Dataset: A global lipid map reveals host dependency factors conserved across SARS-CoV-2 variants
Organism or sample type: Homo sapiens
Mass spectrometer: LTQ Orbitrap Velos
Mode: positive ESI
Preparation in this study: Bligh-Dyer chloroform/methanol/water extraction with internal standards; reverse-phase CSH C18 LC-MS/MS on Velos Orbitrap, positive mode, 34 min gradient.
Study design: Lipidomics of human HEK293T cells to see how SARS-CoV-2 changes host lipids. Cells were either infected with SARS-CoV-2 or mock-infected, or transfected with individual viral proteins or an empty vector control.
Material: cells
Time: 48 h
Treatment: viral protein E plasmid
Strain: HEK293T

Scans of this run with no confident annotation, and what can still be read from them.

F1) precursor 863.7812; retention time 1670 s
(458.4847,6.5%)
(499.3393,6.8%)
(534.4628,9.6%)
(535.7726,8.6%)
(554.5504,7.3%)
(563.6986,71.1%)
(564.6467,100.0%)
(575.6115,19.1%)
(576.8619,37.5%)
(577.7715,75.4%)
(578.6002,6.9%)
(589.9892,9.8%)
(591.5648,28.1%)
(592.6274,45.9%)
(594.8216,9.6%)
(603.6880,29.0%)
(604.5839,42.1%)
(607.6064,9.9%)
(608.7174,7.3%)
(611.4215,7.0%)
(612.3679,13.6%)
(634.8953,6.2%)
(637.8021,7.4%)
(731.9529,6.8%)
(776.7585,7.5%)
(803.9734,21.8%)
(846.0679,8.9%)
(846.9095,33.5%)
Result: Ion formula probably C53H103N2O6+. This ion alone may not settle the call.

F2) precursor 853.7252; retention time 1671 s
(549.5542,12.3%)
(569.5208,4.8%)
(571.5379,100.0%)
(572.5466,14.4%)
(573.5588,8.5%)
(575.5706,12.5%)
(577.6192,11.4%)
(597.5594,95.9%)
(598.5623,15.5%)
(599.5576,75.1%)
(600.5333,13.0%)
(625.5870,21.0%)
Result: The ion is C53H98NaO6+. A better scan would help confirm this.

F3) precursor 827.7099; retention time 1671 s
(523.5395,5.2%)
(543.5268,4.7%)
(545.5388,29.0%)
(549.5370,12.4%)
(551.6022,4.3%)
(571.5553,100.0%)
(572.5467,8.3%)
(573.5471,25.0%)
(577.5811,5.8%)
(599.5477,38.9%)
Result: Ion formula probably C51H96NaO6+. A better scan would help confirm this. Some main peaks are unassigned, so the spectrum may be mixed.

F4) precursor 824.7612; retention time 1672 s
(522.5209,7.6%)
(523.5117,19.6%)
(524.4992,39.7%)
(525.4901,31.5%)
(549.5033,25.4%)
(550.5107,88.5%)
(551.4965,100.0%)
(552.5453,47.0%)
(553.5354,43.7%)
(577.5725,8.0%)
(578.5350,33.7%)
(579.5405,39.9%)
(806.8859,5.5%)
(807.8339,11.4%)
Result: The ion is C51H100NO6+. The selected precursor is its M+2 isotope peak.

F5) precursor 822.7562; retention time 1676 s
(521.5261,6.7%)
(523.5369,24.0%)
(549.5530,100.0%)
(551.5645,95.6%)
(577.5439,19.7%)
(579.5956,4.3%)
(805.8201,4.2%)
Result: Ion formula probably C51H100NO6+. A better scan would help confirm this.

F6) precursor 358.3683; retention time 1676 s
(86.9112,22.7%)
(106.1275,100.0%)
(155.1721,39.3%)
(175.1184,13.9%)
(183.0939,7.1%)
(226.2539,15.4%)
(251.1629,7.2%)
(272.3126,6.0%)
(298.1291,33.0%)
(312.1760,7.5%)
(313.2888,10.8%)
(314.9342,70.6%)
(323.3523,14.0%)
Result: The ion is C22H48NO2+.

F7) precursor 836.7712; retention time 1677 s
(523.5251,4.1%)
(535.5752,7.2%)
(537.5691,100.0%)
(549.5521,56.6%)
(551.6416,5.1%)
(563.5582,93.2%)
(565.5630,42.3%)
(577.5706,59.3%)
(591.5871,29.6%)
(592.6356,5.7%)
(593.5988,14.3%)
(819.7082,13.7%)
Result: The ion is C52H102NO6+. A better scan would help confirm this.

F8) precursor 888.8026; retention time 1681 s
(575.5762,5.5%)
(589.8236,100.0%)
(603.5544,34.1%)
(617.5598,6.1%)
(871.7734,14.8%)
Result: Ion formula probably C56H106NO6+. Some main peaks are unassigned, so the spectrum may be mixed.
